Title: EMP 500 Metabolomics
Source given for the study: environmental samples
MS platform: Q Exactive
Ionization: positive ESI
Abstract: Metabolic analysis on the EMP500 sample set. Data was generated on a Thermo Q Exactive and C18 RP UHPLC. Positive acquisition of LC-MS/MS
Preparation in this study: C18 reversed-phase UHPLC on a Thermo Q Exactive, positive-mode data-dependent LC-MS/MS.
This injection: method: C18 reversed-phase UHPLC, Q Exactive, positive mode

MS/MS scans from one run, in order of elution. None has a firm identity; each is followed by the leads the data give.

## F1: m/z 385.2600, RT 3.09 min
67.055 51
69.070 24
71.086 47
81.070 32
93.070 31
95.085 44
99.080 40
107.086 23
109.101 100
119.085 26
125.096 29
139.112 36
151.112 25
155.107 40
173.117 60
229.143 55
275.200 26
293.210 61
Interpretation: Tentatively the lipid MG 18:3;O2 (C21H36O6, [M+H]+). Estimated probability 0.61.
Annotated peaks: m/z 67.055 C5H7+; m/z 69.070 C5H9+; m/z 71.086 C5H11+; m/z 81.070 C6H9+; m/z 93.070 C7H9+; m/z 95.085 C7H11+; m/z 99.080 C6H11O+; m/z 107.086 C8H11+; m/z 109.101 C8H13+; m/z 119.085 C9H11+; m/z 125.096 C8H13O+; m/z 139.112 C9H15O+; m/z 151.112 C10H15O+; m/z 155.107 C9H15O2+; m/z 173.117 C9H17O3+; m/z 229.143 C12H21O4+; m/z 275.200 C18H27O2+; m/z 293.210 C18H29O3+ (loss of C3H8O3)

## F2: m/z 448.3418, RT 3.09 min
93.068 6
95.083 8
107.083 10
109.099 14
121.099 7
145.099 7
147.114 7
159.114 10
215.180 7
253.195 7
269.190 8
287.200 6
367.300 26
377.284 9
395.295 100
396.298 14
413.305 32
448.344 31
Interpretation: The ion is C27H46NO4+. A better scan would help confirm this. Estimated probability 0.98.
Annotated peaks: m/z 215.180 C16H23+; m/z 287.200 C19H27O2+; m/z 367.300 C26H39O+ (loss of CH7NO3); m/z 377.284 C27H37O+ (loss of H9NO3); m/z 395.295 C27H39O2+ (loss of 2 H2O + NH3); m/z 413.305 C27H41O3+ (loss of H2O + NH3); m/z 448.344 precursor

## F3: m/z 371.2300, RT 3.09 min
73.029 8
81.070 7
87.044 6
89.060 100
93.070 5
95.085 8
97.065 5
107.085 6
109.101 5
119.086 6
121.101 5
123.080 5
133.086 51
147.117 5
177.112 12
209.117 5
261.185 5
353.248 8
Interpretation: Ion formula probably C17H31N4O5+. Possibly formed in the source. Estimated probability 0.69.
Annotated peaks: m/z 73.029 C3H5O2+; m/z 81.070 C6H9+; m/z 87.044 C4H7O2+; m/z 93.070 C7H9+; m/z 95.085 C7H11+; m/z 97.065 C6H9O+; m/z 107.085 C8H11+; m/z 109.101 C8H13+; m/z 119.086 C9H11+; m/z 121.101 C9H13+; m/z 123.080 C8H11O+; m/z 147.117 C11H15+; m/z 209.117 C12H17O3+

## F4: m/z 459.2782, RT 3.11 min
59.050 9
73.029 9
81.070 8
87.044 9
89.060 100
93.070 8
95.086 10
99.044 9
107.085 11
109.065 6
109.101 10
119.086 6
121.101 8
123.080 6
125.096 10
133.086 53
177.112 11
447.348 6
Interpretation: [M+H]+ of C20H42O11, probably decaethylene glycol, OCCOCCOCCOCCOCCOCCOCCOCCOCCOCCO. Estimated probability 0.79.
Chance of each structure for C20H42O11 [M+H]+: decaethylene glycol, OCCOCCOCCOCCOCCOCCOCCOCCOCCOCCO, p=79%; something else, p=21%
Annotated peaks: m/z 59.050 C3H7O+; m/z 73.029 C3H5O2+; m/z 81.070 C6H9+; m/z 87.044 C4H7O2+; m/z 89.060 C4H9O2+; m/z 93.070 C7H9+; m/z 95.086 C7H11+; m/z 99.044 C5H7O2+; m/z 107.085 C8H11+; m/z 109.065 C7H9O+; m/z 109.101 C8H13+; m/z 119.086 C9H11+; m/z 121.101 C9H13+; m/z 123.080 C8H11O+; m/z 125.096 C8H13O+; m/z 133.086 C6H13O3+; m/z 177.112 C8H17O4+

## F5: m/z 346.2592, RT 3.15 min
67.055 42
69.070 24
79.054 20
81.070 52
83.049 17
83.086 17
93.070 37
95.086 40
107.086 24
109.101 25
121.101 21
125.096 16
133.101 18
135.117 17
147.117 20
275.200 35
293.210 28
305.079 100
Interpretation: C18H36NO5+; most likely C18H32O5 as [M+NH4]+. No structure assigned. Estimated probability 0.96.
Annotated peaks: m/z 67.055 C5H7+; m/z 69.070 C5H9+; m/z 79.054 C6H7+; m/z 81.070 C6H9+; m/z 83.049 C5H7O+; m/z 83.086 C6H11+; m/z 93.070 C7H9+; m/z 95.086 C7H11+; m/z 107.086 C8H11+; m/z 109.101 C8H13+; m/z 121.101 C9H13+; m/z 125.096 C8H13O+; m/z 133.101 C10H13+; m/z 135.117 C10H15+; m/z 147.117 C11H15+; m/z 275.200 C18H27O2+ (loss of H9NO3); m/z 293.210 C18H29O3+ (loss of 2 H2O + NH3)

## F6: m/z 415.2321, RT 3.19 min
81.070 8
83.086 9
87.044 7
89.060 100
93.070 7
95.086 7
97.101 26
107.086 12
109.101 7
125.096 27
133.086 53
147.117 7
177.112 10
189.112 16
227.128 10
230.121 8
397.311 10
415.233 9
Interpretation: The ion is C21H35O8+. A better scan would help confirm this. Estimated probability 0.91.
Annotated peaks: m/z 81.070 C6H9+; m/z 83.086 C6H11+; m/z 87.044 C4H7O2+; m/z 89.060 C4H9O2+; m/z 93.070 C7H9+; m/z 95.086 C7H11+; m/z 97.101 C7H13+; m/z 107.086 C8H11+; m/z 109.101 C8H13+; m/z 125.096 C8H13O+; m/z 133.086 C6H13O3+; m/z 147.117 C11H15+; m/z 177.112 C8H17O4+; m/z 189.112 C9H17O4+; m/z 227.128 C12H19O4+; m/z 415.233 precursor

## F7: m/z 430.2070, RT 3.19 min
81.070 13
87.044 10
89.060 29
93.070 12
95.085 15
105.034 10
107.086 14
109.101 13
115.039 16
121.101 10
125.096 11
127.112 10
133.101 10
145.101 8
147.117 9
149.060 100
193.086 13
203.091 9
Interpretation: C20H32NO9+; most likely C20H28O9 as [M+NH4]+. No structure assigned. Estimated probability 0.90.
Chance of each structure for C20H28O9 [M+NH4]+: O=C(CCCC(=O)OCCOCCOC(=O)c1ccccc1)OCCOCCO (in silico), p=13%; something else, p=87%
Annotated peaks: m/z 81.070 C6H9+; m/z 87.044 C4H7O2+; m/z 89.060 C4H9O2+; m/z 93.070 C7H9+; m/z 95.085 C7H11+; m/z 105.034 C7H5O+; m/z 107.086 C8H11+; m/z 109.101 C8H13+; m/z 115.039 C5H7O3+; m/z 121.101 C9H13+; m/z 125.096 C8H13O+; m/z 127.112 C8H15O+; m/z 133.101 C10H13+; m/z 145.101 C11H13+; m/z 147.117 C11H15+; m/z 149.060 C9H9O2+; m/z 193.086 C11H13O3+; m/z 203.091 C9H15O5+

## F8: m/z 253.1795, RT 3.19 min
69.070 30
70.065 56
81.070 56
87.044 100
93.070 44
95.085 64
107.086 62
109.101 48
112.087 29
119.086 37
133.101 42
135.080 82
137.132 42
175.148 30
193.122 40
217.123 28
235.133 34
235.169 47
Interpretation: Neutral losses: H2O to 235.169. Low-mass fragments fit 137.132 C10H17+, 135.080 C9H11O+, 133.101 C10H13+, 119.086 C9H11+, 109.101 C8H13+, 107.086 C8H11+, 95.085 C7H11+, 93.070 C7H9+, 87.044 C4H7O2+, 81.070 C6H9+, 69.070 C5H9+.

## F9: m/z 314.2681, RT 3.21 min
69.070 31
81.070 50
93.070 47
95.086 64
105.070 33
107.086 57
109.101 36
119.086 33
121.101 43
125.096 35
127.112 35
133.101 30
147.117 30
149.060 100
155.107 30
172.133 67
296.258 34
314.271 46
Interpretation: The ion is C18H36NO3+. Estimated probability 1.00.
Annotated peaks: m/z 69.070 C5H9+; m/z 81.070 C6H9+; m/z 93.070 C7H9+; m/z 95.086 C7H11+; m/z 105.070 C8H9+; m/z 107.086 C8H11+; m/z 109.101 C8H13+; m/z 119.086 C9H11+; m/z 121.101 C9H13+; m/z 125.096 C8H13O+; m/z 127.112 C8H15O+; m/z 133.101 C10H13+; m/z 147.117 C11H15+; m/z 155.107 C9H15O2+; m/z 172.133 C9H18NO2+; m/z 296.258 C18H34NO2+ (loss of H2O); m/z 314.271 precursor

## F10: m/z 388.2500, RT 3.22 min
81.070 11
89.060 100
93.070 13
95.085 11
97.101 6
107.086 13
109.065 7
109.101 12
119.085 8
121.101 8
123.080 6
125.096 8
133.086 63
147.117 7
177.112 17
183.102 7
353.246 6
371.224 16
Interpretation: Ion formula probably C23H34NO4+. A better scan would help confirm this. Estimated probability 0.56.
Annotated peaks: m/z 81.070 C6H9+; m/z 93.070 C7H9+; m/z 95.085 C7H11+; m/z 97.101 C7H13+; m/z 107.086 C8H11+; m/z 109.065 C7H9O+; m/z 109.101 C8H13+; m/z 119.085 C9H11+; m/z 121.101 C9H13+; m/z 123.080 C8H11O+; m/z 125.096 C8H13O+; m/z 147.117 C11H15+; m/z 183.102 C10H15O3+

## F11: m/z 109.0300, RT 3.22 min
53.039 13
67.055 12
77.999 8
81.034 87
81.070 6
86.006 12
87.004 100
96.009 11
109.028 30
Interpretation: C6H5O2+; most likely C6H4O2 as [M+H]+. No structure assigned.

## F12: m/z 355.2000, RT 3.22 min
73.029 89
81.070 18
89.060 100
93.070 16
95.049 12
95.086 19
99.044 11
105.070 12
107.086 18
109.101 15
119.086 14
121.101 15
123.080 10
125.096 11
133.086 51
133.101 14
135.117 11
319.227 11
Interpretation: Low-mass fragments fit 135.117 C10H15+, 133.101 C10H13+, 133.086 C6H13O3+, 125.096 C8H13O+, 123.080 C8H11O+, 121.101 C9H13+, 119.086 C9H11+, 109.101 C8H13+, 107.086 C8H11+, 105.070 C8H9+, 99.044 C5H7O2+, 95.086 C7H11+, 95.049 C6H7O+, 93.070 C7H9+, 89.060 C4H9O2+, 81.070 C6H9+, 73.029 C3H5O2+. Possible markers: 133.086 (polyethylene glycol unit), 89.060 (polyethylene glycol unit).

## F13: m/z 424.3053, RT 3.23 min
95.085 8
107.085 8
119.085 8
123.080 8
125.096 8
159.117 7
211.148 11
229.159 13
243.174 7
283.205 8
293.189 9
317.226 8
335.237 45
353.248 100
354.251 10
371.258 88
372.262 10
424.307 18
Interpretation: Likely 3-Dehydrocholic acid, CC(CCC(=O)O)C1CCC2C3C(O)CC4CC(=O)CCC4(C)C3CC(O)C12C or a close isomer (C24H38O5, [M+NH4]+). Estimated probability 0.85.
Chance of each structure for C24H38O5 [M+NH4]+: 3-Dehydrocholic acid, CC(CCC(=O)O)C1CCC2C3C(O)CC4CC(=O)CCC4(C)C3CC(O)C12C, p=38%; something else, p=62%
Annotated peaks: m/z 95.085 C7H11+; m/z 107.085 C8H11+; m/z 119.085 C9H11+; m/z 123.080 C8H11O+; m/z 125.096 C8H13O+; m/z 159.117 C12H15+; m/z 211.148 C16H19+; m/z 229.159 C16H21O+; m/z 293.189 C21H25O+; m/z 335.237 C24H31O+ (loss of H11NO4); m/z 353.248 C24H33O2+ (loss of H9NO3); m/z 371.258 C24H35O3+ (loss of 2 H2O + NH3); m/z 424.307 precursor

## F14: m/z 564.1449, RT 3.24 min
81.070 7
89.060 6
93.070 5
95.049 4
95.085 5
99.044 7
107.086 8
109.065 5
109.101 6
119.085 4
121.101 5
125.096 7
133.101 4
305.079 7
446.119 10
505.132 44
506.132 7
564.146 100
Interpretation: Low-mass fragments fit 133.101 C10H13+, 125.096 C8H13O+, 121.101 C9H13+, 119.085 C9H11+, 109.101 C8H13+, 109.065 C7H9O+, 107.086 C8H11+, 99.044 C5H7O2+, 95.085 C7H11+, 93.070 C7H9+, 89.060 C4H9O2+, 81.070 C6H9+.

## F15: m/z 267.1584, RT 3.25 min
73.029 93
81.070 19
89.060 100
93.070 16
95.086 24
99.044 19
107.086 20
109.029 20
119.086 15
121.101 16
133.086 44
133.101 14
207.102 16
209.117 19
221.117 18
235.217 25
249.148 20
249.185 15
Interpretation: C15H23O4+; most likely C15H22O4 as [M+H]+. No structure assigned. Estimated probability 0.84.
Annotated peaks: m/z 73.029 C3H5O2+; m/z 81.070 C6H9+; m/z 93.070 C7H9+; m/z 95.086 C7H11+; m/z 99.044 C5H7O2+; m/z 107.086 C8H11+; m/z 109.029 C6H5O2+; m/z 119.086 C9H11+; m/z 121.101 C9H13+; m/z 133.101 C10H13+; m/z 207.102 C12H15O3+ (loss of C3H8O); m/z 209.117 C12H17O3+ (loss of C3H6O); m/z 221.117 C13H17O3+ (loss of C2H6O); m/z 249.148 C15H21O3+ (loss of H2O)

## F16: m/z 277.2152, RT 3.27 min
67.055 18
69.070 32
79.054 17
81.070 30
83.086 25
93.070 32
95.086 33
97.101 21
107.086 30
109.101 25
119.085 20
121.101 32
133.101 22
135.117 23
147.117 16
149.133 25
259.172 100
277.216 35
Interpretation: The ion is C18H29O2+. Possibly formed in the source. Estimated probability 1.00.
Annotated peaks: m/z 67.055 C5H7+; m/z 69.070 C5H9+; m/z 79.054 C6H7+; m/z 81.070 C6H9+; m/z 83.086 C6H11+; m/z 93.070 C7H9+; m/z 95.086 C7H11+; m/z 97.101 C7H13+; m/z 107.086 C8H11+; m/z 109.101 C8H13+; m/z 119.085 C9H11+; m/z 121.101 C9H13+; m/z 133.101 C10H13+; m/z 135.117 C10H15+; m/z 147.117 C11H15+; m/z 149.133 C11H17+; m/z 277.216 precursor

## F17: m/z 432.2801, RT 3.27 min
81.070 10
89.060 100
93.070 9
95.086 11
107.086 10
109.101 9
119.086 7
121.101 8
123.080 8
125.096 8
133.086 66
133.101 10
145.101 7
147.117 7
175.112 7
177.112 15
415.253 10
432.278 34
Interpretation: Likely Nonaethylene glycol, OCCOCCOCCOCCOCCOCCOCCOCCOCCO or a close isomer (C18H38O10, [M+NH4]+). Estimated probability 0.77.
Chance of each structure for C18H38O10 [M+NH4]+: Nonaethylene glycol, OCCOCCOCCOCCOCCOCCOCCOCCOCCO, p=36%; something else, p=64%
Annotated peaks: m/z 81.070 C6H9+; m/z 89.060 C4H9O2+; m/z 93.070 C7H9+; m/z 95.086 C7H11+; m/z 107.086 C8H11+; m/z 109.101 C8H13+; m/z 119.086 C9H11+; m/z 121.101 C9H13+; m/z 123.080 C8H11O+; m/z 125.096 C8H13O+; m/z 133.086 C6H13O3+; m/z 133.101 C10H13+; m/z 145.101 C11H13+; m/z 147.117 C11H15+; m/z 175.112 C12H15O+; m/z 177.112 C8H17O4+; m/z 415.253 C18H39O10+ (loss of NH3); m/z 432.278 precursor

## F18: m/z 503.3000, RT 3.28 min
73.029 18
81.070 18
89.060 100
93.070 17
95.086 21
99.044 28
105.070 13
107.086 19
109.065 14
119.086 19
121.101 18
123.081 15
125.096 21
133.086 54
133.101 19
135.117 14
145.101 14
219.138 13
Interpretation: Ion formula probably C29H43O7+. Estimated probability 0.59.
Annotated peaks: m/z 73.029 C3H5O2+; m/z 81.070 C6H9+; m/z 93.070 C7H9+; m/z 95.086 C7H11+; m/z 99.044 C5H7O2+; m/z 105.070 C8H9+; m/z 107.086 C8H11+; m/z 109.065 C7H9O+; m/z 119.086 C9H11+; m/z 121.101 C9H13+; m/z 123.081 C8H11O+; m/z 125.096 C8H13O+; m/z 133.101 C10H13+; m/z 135.117 C10H15+; m/z 145.101 C11H13+; m/z 219.138 C14H19O2+

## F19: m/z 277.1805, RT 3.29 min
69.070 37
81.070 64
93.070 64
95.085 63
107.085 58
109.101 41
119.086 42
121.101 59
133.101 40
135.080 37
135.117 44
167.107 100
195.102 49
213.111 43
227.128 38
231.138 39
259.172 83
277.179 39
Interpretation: Ion formula probably C17H25O3+. A better scan would help confirm this. Estimated probability 0.77.
Annotated peaks: m/z 69.070 C5H9+; m/z 81.070 C6H9+; m/z 93.070 C7H9+; m/z 95.085 C7H11+; m/z 107.085 C8H11+; m/z 109.101 C8H13+; m/z 119.086 C9H11+; m/z 121.101 C9H13+; m/z 133.101 C10H13+; m/z 135.080 C9H11O+; m/z 135.117 C10H15+; m/z 167.107 C10H15O2+; m/z 195.102 C11H15O3+ (loss of C6H10); m/z 231.138 C15H19O2+ (loss of C2H6O); m/z 277.179 precursor

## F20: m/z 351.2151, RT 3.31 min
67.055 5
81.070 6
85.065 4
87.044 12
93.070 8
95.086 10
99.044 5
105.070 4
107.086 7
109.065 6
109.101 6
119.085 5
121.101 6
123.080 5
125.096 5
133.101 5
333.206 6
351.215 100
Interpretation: Ion formula probably C18H32NaO5+. Estimated probability 0.58.
Annotated peaks: m/z 67.055 C5H7+; m/z 81.070 C6H9+; m/z 85.065 C5H9O+; m/z 87.044 C4H7O2+; m/z 93.070 C7H9+; m/z 95.086 C7H11+; m/z 99.044 C5H7O2+; m/z 105.070 C8H9+; m/z 107.086 C8H11+; m/z 109.065 C7H9O+; m/z 109.101 C8H13+; m/z 119.085 C9H11+; m/z 121.101 C9H13+; m/z 123.080 C8H11O+; m/z 125.096 C8H13O+; m/z 133.101 C10H13+; m/z 351.215 precursor

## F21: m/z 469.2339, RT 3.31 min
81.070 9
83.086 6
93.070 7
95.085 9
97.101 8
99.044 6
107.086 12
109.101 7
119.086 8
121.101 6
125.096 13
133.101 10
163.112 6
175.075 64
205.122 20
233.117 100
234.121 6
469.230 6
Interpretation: Candidate ion formulas, none certain: C24H38O7P+ (96% of fragment height); C26H33N2O6+ (100% of fragment height). Top candidate: [M+H]+ of C24H37O7P. Assuming C24H38O7P+: main product ions: 233.117 C14H17O3+, 205.122 C13H17O2+, 175.075 C11H11O2+, 163.112 C11H15O+, 133.101 C10H13+, 125.096 C8H13O+, 121.101 C9H13+, 119.086 C9H11+, 109.101 C8H13+, 107.086 C8H11+, 99.044 C5H7O2+, 97.101 C7H13+, 95.085 C7H11+, 93.070 C7H9+, 83.086 C6H11+, 81.070 C6H9+.

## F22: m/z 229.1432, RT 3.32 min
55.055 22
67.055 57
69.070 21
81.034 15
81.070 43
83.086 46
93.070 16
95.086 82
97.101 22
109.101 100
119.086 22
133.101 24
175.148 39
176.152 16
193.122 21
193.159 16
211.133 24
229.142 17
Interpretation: Likely the lipid FA 12:2;O2 (C12H20O4, [M+H]+). Estimated probability 0.76.
Annotated peaks: m/z 55.055 C4H7+; m/z 67.055 C5H7+; m/z 69.070 C5H9+; m/z 81.034 C5H5O+; m/z 81.070 C6H9+; m/z 83.086 C6H11+; m/z 93.070 C7H9+; m/z 95.086 C7H11+; m/z 97.101 C7H13+; m/z 109.101 C8H13+; m/z 119.086 C9H11+; m/z 133.101 C10H13+ (loss of C2H8O4); m/z 193.122 C12H17O2+ (loss of 2 H2O); m/z 211.133 C12H19O3+ (loss of H2O); m/z 229.142 precursor

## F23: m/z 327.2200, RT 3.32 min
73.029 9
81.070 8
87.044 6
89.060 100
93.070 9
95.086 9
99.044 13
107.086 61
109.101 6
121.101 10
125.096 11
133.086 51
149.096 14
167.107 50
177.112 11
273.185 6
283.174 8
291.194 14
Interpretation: Low-mass fragments fit 149.096 C10H13O+, 125.096 C8H13O+, 121.101 C9H13+, 109.101 C8H13+, 107.086 C8H11+, 99.044 C5H7O2+, 95.086 C7H11+, 93.070 C7H9+, 89.060 C4H9O2+, 87.044 C4H7O2+, 81.070 C6H9+, 73.029 C3H5O2+. Possible markers: 89.060 (polyethylene glycol unit).

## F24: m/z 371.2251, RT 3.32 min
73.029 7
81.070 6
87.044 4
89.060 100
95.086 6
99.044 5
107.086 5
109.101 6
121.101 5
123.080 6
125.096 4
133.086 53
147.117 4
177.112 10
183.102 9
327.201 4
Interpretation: Tentatively Octaethylene glycol, OCCOCCOCCOCCOCCOCCOCCOCCO (C16H34O9, [M+H]+). Estimated probability 0.61.
Chance of each structure for C16H34O9 [M+H]+: Octaethylene glycol, OCCOCCOCCOCCOCCOCCOCCOCCO, p=61%; something else, p=39%
Annotated peaks: m/z 73.029 C3H5O2+; m/z 81.070 C6H9+; m/z 87.044 C4H7O2+; m/z 89.060 C4H9O2+; m/z 95.086 C7H11+; m/z 99.044 C5H7O2+; m/z 107.086 C8H11+; m/z 109.101 C8H13+; m/z 121.101 C9H13+; m/z 123.080 C8H11O+; m/z 125.096 C8H13O+; m/z 133.086 C6H13O3+; m/z 147.117 C11H15+; m/z 177.112 C8H17O4+; m/z 183.102 C10H15O3+; m/z 327.201 C14H31O8+ (loss of C2H4O)

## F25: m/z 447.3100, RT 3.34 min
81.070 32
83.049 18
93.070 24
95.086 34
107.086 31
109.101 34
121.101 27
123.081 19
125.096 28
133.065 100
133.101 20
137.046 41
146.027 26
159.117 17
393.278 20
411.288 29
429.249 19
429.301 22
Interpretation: Ion formula probably C27H43O5+. Estimated probability 0.87.
Annotated peaks: m/z 81.070 C6H9+; m/z 83.049 C5H7O+; m/z 93.070 C7H9+; m/z 95.086 C7H11+; m/z 107.086 C8H11+; m/z 109.101 C8H13+; m/z 121.101 C9H13+; m/z 123.081 C8H11O+; m/z 125.096 C8H13O+; m/z 133.065 C9H9O+; m/z 133.101 C10H13+; m/z 159.117 C12H15+; m/z 393.278 C27H37O2+ (loss of 3 H2O); m/z 411.288 C27H39O3+ (loss of 2 H2O); m/z 429.301 C27H41O4+ (loss of H2O)
